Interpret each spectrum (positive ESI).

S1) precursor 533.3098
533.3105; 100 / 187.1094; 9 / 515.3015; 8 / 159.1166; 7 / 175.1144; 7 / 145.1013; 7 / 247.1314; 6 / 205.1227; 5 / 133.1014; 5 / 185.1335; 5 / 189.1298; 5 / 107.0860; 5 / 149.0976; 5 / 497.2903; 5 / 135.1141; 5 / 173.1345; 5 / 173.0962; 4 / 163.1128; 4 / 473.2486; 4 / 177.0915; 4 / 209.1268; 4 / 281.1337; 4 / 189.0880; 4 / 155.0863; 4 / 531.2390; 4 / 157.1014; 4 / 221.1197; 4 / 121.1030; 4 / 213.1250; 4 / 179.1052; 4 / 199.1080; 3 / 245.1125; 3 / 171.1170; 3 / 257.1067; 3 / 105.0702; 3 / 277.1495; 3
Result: Best ion formula, uncertain: C30H45O8+. Observed at 3.7 min.

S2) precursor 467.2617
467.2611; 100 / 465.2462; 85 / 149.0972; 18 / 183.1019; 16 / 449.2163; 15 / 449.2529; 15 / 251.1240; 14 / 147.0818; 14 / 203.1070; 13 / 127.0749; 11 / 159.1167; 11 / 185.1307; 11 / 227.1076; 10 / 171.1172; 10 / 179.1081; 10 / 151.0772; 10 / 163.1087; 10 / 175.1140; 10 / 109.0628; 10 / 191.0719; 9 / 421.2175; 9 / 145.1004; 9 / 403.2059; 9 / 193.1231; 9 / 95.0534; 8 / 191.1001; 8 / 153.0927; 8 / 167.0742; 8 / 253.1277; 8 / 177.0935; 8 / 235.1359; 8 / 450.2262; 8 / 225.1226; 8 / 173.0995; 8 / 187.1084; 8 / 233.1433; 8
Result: Best ion formula, uncertain: C23H40NaO8+. This scan alone may not settle the call. Observed at 3.7 min.

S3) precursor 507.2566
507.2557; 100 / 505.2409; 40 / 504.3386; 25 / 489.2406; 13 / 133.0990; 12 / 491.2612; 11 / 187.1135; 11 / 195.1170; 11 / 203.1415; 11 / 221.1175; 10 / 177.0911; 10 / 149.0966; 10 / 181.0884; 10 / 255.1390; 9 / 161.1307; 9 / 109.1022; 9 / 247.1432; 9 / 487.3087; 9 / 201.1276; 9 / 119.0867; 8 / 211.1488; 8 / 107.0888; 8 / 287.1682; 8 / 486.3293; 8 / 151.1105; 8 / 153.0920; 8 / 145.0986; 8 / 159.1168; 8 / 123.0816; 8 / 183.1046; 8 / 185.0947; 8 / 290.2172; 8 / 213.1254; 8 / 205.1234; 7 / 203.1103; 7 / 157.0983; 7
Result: Best ion formula, uncertain: C27H39O9+. This scan alone may not settle the call. Observed at 3.8 min.

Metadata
Species: Atta texana
Instrument: maXis
Setting: fungus garden layer C
Method: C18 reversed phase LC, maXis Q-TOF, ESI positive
Material: fungus garden
Extract: dichloromethane-methanol (2:1)
Data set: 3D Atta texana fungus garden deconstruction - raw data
